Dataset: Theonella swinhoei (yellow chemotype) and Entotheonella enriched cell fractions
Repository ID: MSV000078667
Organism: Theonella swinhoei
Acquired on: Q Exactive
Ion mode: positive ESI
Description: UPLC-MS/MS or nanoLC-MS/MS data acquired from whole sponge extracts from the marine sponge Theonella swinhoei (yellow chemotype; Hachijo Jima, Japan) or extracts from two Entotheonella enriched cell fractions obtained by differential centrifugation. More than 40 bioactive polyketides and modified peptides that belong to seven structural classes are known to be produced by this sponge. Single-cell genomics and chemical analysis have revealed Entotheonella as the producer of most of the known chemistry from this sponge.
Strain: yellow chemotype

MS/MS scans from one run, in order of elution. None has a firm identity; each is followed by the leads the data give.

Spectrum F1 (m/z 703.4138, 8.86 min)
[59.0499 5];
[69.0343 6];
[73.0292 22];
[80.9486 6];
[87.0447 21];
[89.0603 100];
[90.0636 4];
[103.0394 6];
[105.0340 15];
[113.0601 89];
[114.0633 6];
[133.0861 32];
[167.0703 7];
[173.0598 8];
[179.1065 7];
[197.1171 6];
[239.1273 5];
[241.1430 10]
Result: Best ion formula, uncertain: C32H63O16+. Confidence 0.61.
Possible structures for C32H62O16 [M+H]+ (probability): C=C(C)C(=O)OCCOCCOCCOCCOCCOCCOCCOCCOCCOCCOCCOCCOCCOCCO (0.31); none of these (0.69)
Fragment ions: 241.1430 = C13H21O4+; 239.1273 = C13H19O4+; 197.1171 = C11H17O3+; 179.1065 = C11H15O2+; 167.0703 = C9H11O3+; 113.0601 = C6H9O2+; 105.0340 = C7H5O+; 103.0394 = C4H7O3+; 89.0603 = C4H9O2+; 87.0447 = C4H7O2+; 73.0292 = C3H5O2+; 69.0343 = C4H5O+; 59.0499 = C3H7O+

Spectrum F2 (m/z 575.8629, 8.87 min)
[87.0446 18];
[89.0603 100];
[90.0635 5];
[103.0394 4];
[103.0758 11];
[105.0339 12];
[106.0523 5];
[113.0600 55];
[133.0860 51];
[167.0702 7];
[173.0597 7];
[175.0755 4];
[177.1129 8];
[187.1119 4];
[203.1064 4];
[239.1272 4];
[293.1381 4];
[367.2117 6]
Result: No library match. Formula: undetermined. Fragments with one fitting formula: 89.0603 C4H9O2+, 87.0446 C4H7O2+. Possible markers: 89.0603 (polyethylene glycol unit).

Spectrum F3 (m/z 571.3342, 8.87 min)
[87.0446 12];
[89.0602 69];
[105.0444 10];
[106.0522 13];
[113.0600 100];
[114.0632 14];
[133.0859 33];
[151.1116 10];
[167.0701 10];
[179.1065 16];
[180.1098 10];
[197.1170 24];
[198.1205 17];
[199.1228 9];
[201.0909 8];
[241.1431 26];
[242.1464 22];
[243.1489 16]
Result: Best ion formula, uncertain: C26H51O13+. Confidence 0.54.
Fragment ions: 241.1431 = C13H21O4+; 201.0909 = C13H13O2+; 197.1170 = C11H17O3+; 179.1065 = C11H15O2+; 167.0701 = C9H11O3+; 151.1116 = C10H15O+; 113.0600 = C6H9O2+; 89.0602 = C4H9O2+; 87.0446 = C4H7O2+

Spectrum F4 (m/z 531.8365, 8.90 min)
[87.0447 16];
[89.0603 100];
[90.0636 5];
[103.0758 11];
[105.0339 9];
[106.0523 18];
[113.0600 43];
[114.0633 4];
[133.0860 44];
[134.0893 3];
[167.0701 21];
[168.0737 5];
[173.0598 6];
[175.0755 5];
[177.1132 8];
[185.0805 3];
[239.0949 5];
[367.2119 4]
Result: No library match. Formula: undetermined. Fragments with one fitting formula: 89.0603 C4H9O2+, 87.0447 C4H7O2+. Possible markers: 89.0603 (polyethylene glycol unit).

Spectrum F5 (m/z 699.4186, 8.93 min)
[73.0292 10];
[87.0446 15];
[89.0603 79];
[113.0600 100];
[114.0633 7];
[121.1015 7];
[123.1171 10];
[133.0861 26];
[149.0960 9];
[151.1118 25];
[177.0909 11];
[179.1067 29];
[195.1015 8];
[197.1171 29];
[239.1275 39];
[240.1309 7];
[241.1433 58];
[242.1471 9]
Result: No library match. Ranked ion formulas (unconfirmed): C33H63O15+ 0.27. Fragments with one fitting formula: 89.0603 C4H9O2+, 87.0446 C4H7O2+, 73.0292 C3H5O2+. Possible markers: 89.0603 (polyethylene glycol unit).

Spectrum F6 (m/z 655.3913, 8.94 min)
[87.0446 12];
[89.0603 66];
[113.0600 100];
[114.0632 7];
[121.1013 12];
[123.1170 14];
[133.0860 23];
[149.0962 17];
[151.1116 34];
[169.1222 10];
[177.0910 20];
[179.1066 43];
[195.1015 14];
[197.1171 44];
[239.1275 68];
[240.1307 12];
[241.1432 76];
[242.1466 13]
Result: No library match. Ranked ion formulas (unconfirmed): C31H59O14+ 0.37; C35H61O7P2+ 0.27. Fragments with one fitting formula: 89.0603 C4H9O2+, 87.0446 C4H7O2+. Possible markers: 89.0603 (polyethylene glycol unit).

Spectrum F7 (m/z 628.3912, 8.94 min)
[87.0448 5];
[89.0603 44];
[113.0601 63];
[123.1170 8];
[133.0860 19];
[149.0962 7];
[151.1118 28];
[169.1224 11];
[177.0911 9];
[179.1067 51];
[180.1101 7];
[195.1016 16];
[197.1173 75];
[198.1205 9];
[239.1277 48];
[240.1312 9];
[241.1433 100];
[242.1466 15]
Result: Best ion formula, uncertain: C29H58NO13+. Confidence 0.59.
Fragment ions: 241.1433 = C13H21O4+; 239.1277 = C13H19O4+; 197.1173 = C11H17O3+; 195.1016 = C11H15O3+; 179.1067 = C11H15O2+; 177.0911 = C11H13O2+; 169.1224 = C10H17O2+; 151.1118 = C10H15O+; 149.0962 = C10H13O+; 123.1170 = C9H15+; 113.0601 = C6H9O2+; 89.0603 = C4H9O2+; 87.0448 = C4H7O2+

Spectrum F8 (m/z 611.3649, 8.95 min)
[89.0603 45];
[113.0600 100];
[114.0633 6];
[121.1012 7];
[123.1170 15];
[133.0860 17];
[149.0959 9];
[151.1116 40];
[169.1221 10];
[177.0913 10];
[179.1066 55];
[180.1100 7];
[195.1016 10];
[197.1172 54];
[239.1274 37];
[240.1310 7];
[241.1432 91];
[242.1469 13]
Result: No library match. Formula: undetermined. Fragments with one fitting formula: 89.0603 C4H9O2+. Possible markers: 89.0603 (polyethylene glycol unit).

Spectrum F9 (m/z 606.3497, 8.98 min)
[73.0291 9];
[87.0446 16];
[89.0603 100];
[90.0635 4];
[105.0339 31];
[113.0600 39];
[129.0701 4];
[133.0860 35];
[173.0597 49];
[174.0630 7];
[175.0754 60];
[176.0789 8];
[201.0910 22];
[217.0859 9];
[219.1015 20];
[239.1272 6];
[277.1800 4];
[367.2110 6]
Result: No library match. Formula: undetermined. Fragments with one fitting formula: 89.0603 C4H9O2+, 87.0446 C4H7O2+, 73.0291 C3H5O2+. Possible markers: 89.0603 (polyethylene glycol unit).

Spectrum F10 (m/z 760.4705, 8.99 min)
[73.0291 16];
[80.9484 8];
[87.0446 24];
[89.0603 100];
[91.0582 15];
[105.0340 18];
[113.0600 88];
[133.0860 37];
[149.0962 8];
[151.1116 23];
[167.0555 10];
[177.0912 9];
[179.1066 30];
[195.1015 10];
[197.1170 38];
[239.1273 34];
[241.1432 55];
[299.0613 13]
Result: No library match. Formula: undetermined. Fragments with one fitting formula: 89.0603 C4H9O2+, 87.0446 C4H7O2+, 73.0291 C3H5O2+. Possible markers: 89.0603 (polyethylene glycol unit).

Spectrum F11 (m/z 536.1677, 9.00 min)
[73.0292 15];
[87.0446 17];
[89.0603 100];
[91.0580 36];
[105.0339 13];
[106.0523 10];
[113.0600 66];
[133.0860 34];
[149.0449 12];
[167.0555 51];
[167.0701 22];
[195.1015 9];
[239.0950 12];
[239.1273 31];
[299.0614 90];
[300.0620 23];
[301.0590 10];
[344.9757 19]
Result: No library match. Formula: undetermined. Fragments with one fitting formula: 89.0603 C4H9O2+, 87.0446 C4H7O2+, 73.0292 C3H5O2+. Possible markers: 89.0603 (polyethylene glycol unit).

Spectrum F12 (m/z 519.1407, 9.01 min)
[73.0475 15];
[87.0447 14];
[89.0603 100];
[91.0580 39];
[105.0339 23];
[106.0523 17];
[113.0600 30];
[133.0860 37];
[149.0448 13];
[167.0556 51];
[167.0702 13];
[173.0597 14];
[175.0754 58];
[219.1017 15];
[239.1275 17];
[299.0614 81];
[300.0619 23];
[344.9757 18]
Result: Likely metal adduct ion. Confidence 0.79.

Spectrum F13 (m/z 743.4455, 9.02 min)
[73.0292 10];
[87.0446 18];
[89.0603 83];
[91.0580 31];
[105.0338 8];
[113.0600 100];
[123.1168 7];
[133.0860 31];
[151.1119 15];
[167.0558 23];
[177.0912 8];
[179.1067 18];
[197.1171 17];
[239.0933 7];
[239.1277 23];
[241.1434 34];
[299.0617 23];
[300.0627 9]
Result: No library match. Formula: undetermined. Fragments with one fitting formula: 89.0603 C4H9O2+, 87.0446 C4H7O2+, 73.0292 C3H5O2+. Possible markers: 89.0603 (polyethylene glycol unit).

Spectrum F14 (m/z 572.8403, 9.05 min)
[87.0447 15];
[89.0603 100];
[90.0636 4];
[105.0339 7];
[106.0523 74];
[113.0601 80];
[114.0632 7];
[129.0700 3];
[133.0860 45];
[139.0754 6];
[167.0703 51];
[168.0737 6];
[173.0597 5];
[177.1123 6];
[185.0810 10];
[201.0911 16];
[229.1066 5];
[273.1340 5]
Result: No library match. Formula: undetermined. Fragments with one fitting formula: 89.0603 C4H9O2+, 87.0447 C4H7O2+. Possible markers: 89.0603 (polyethylene glycol unit).

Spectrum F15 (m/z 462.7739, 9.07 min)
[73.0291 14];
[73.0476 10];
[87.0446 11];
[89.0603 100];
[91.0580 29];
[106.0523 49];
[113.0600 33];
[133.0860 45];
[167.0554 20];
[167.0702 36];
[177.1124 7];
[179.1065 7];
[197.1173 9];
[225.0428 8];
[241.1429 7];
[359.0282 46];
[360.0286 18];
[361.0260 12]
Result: Likely siloxane background ion. This scan alone may not settle the call. Confidence 0.85.

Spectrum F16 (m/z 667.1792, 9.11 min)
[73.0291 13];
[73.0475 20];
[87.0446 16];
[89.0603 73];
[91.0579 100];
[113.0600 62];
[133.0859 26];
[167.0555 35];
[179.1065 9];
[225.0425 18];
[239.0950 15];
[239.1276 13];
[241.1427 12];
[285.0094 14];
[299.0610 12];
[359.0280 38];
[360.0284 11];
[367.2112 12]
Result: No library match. Formula: undetermined. Fragments with one fitting formula: 89.0603 C4H9O2+, 87.0446 C4H7O2+, 73.0291 C3H5O2+. Possible markers: 89.0603 (polyethylene glycol unit).

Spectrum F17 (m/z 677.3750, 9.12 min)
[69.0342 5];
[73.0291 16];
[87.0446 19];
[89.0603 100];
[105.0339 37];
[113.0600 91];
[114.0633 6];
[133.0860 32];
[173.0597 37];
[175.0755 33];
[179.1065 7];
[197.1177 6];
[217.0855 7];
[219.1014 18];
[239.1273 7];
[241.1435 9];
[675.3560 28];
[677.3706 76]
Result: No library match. Ranked ion formulas (unconfirmed): C33H57O14+ 0.23. Fragments with one fitting formula: 89.0603 C4H9O2+, 87.0446 C4H7O2+, 73.0291 C3H5O2+. Possible markers: 89.0603 (polyethylene glycol unit).

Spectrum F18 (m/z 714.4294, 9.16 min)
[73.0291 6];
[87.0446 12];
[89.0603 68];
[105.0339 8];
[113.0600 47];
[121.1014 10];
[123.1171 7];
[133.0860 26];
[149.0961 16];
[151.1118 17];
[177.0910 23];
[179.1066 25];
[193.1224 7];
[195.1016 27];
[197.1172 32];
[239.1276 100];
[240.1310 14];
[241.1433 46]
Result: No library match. Formula: undetermined. Fragments with one fitting formula: 89.0603 C4H9O2+, 87.0446 C4H7O2+, 73.0291 C3H5O2+. Possible markers: 89.0603 (polyethylene glycol unit).

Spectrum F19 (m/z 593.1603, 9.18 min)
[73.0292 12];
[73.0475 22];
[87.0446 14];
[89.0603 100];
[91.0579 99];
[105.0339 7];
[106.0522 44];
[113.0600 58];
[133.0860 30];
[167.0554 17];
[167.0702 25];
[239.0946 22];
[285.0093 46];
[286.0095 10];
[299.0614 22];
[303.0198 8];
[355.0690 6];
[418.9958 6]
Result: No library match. Formula: undetermined. Fragments with one fitting formula: 89.0603 C4H9O2+, 87.0446 C4H7O2+, 73.0292 C3H5O2+. Possible markers: 89.0603 (polyethylene glycol unit).

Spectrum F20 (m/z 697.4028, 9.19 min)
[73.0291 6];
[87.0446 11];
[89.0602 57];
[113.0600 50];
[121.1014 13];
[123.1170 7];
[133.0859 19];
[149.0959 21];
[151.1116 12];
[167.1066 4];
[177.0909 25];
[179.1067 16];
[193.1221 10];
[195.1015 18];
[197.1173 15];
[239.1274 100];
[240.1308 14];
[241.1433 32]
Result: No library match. Ranked ion formulas (unconfirmed): C33H61O15+ 0.20. Fragments with one fitting formula: 89.0602 C4H9O2+, 87.0446 C4H7O2+, 73.0291 C3H5O2+. Possible markers: 89.0602 (polyethylene glycol unit).

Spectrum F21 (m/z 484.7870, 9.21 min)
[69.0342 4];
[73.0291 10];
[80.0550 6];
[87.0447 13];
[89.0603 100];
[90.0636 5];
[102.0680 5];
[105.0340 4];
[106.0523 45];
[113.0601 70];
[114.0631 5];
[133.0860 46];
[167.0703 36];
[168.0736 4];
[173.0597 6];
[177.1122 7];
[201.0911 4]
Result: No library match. Formula: undetermined. Fragments with one fitting formula: 89.0603 C4H9O2+, 87.0447 C4H7O2+, 73.0291 C3H5O2+. Possible markers: 89.0603 (polyethylene glycol unit).

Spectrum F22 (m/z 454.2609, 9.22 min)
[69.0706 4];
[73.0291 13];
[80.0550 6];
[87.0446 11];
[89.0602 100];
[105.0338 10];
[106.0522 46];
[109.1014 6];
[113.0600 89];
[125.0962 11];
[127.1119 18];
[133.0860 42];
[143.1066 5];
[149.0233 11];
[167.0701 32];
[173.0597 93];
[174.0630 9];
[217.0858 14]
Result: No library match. Formula: undetermined. Fragments with one fitting formula: 89.0602 C4H9O2+, 87.0446 C4H7O2+, 73.0291 C3H5O2+. Possible markers: 89.0602 (polyethylene glycol unit).

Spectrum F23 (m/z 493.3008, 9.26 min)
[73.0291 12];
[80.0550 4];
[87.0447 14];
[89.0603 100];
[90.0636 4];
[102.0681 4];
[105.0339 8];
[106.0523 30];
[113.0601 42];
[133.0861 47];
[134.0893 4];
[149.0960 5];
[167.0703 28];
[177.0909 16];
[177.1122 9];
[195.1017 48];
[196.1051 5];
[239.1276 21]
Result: Best ion formula, uncertain: C24H45O10+. Confidence 0.61.
Fragment ions: 239.1276 = C13H19O4+; 195.1017 = C11H15O3+; 177.1122 = C8H17O4+; 177.0909 = C11H13O2+; 167.0703 = C9H11O3+; 149.0960 = C10H13O+; 113.0601 = C6H9O2+; 105.0339 = C7H5O+; 89.0603 = C4H9O2+; 87.0447 = C4H7O2+; 73.0291 = C3H5O2+

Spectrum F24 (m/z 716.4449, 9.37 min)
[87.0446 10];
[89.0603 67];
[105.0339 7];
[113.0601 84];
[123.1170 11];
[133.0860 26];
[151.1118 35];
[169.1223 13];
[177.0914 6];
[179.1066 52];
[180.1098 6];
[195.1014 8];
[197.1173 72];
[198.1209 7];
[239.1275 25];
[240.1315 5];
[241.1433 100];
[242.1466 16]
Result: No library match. Formula: undetermined. Fragments with one fitting formula: 89.0603 C4H9O2+, 87.0446 C4H7O2+. Possible markers: 89.0603 (polyethylene glycol unit).

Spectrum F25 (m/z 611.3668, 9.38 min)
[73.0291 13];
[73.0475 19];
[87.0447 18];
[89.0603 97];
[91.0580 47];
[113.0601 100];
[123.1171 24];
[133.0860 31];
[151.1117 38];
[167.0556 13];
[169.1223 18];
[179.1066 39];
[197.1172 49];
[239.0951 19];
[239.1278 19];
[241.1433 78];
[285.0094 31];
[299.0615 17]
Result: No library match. Formula: undetermined. Fragments with one fitting formula: 89.0603 C4H9O2+, 87.0447 C4H7O2+, 73.0291 C3H5O2+. Possible markers: 89.0603 (polyethylene glycol unit).
